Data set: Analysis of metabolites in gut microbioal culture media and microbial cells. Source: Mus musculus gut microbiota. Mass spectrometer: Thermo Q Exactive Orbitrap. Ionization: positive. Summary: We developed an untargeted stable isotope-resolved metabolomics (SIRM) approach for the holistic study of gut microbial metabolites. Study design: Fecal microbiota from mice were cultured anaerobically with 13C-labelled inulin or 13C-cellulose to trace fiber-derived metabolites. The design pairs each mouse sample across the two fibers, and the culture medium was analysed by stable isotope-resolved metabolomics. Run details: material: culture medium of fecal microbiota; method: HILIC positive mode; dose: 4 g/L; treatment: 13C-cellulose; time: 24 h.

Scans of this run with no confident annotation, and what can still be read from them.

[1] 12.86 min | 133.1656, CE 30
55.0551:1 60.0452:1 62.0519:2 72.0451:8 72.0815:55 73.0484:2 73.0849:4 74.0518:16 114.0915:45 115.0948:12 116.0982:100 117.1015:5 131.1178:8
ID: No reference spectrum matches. No formula scored well. The spectrum may be mixed.

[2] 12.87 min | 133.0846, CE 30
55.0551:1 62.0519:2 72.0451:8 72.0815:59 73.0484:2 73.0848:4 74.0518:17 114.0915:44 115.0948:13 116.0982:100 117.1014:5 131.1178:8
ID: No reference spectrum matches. No formula scored well. Low-mass fragments fit 72.0451 C3H6NO+. The spectrum may be mixed.

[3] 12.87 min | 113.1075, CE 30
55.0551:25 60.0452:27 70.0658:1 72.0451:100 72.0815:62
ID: Ion formula C6H13N2+; adduct and structure open. This ion alone may not settle the call. Some main peaks are unassigned, so the spectrum may be mixed.

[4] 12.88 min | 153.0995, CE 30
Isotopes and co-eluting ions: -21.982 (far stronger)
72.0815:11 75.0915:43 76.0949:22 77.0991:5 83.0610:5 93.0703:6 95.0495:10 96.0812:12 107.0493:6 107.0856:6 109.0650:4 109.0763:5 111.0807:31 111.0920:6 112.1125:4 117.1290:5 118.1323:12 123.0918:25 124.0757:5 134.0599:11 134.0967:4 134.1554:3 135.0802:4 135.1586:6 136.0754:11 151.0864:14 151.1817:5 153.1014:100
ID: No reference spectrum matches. No formula scored well. Low-mass fragments fit 111.0920 C6H11N2+, 109.0763 C6H9N2+, 83.0610 C4H7N2+, 75.0915 C3H11N2+, 72.0815 C4H10N+.

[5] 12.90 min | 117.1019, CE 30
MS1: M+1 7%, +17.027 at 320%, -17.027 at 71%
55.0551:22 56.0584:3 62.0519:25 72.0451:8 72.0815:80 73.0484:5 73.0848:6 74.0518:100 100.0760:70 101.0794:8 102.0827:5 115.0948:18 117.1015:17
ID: Tentative composition C5H13N2O+. (p = 0.65).
Annotated peaks: 100.0760: C5H10NO+ loss of NH3; 72.0815: C4H10N+ loss of CH3NO; 72.0451: C3H6NO+ loss of C2H7N; 55.0551: C4H7+ loss of CH6N2O

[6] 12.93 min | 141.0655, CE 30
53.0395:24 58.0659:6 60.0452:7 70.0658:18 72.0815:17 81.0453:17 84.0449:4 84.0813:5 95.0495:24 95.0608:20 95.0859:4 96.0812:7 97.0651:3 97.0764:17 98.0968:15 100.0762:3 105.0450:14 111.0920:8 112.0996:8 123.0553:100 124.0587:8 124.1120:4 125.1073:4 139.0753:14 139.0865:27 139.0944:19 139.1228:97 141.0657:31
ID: C6H9N2O2+; most likely C6H8N2O2 as [M+H]+. No structure assigned.

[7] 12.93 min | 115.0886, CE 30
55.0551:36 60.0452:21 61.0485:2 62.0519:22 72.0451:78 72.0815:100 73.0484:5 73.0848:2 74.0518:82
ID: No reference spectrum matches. No formula scored well. Low-mass fragments fit 72.0815 C4H10N+, 72.0451 C3H6NO+. The spectrum may be mixed.

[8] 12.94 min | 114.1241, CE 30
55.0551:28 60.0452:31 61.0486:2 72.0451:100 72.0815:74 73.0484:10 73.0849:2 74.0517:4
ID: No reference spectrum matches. No formula scored well. The spectrum may be mixed.

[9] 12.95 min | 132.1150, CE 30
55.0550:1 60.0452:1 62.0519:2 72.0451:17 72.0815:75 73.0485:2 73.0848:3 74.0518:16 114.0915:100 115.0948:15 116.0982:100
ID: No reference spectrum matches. No formula scored well. Low-mass fragments fit 72.0815 C4H10N+, 72.0451 C3H6NO+. The spectrum may be mixed.

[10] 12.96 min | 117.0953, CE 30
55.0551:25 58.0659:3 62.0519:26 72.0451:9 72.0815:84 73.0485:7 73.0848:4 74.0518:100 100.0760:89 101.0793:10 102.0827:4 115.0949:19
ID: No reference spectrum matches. No formula scored well. The spectrum may be mixed.

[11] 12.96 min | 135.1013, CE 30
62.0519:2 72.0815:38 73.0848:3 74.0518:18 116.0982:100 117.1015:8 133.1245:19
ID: C6H15O3+; most likely C6H14O3 as [M+H]+. No structure assigned. Some main peaks are unassigned, so the spectrum may be mixed. The spectrum may be mixed.

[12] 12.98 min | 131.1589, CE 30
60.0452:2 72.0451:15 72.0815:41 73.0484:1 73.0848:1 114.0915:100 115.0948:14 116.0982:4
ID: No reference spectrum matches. No formula scored well. The spectrum may be mixed.

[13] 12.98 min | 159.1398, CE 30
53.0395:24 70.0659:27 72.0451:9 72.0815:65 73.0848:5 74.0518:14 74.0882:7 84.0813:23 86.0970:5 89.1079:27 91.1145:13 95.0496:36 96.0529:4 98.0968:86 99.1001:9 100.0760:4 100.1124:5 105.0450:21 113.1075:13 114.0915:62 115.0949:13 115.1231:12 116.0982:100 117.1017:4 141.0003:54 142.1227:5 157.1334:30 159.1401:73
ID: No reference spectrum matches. No formula scored well.

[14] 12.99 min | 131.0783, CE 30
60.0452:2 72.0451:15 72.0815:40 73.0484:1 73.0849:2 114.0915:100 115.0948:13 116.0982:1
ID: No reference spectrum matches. No formula scored well. Low-mass fragments fit 72.0815 C4H10N+. The spectrum may be mixed.

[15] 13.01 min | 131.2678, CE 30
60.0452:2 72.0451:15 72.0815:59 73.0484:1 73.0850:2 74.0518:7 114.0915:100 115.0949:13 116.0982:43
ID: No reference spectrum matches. No formula scored well. The spectrum may be mixed.
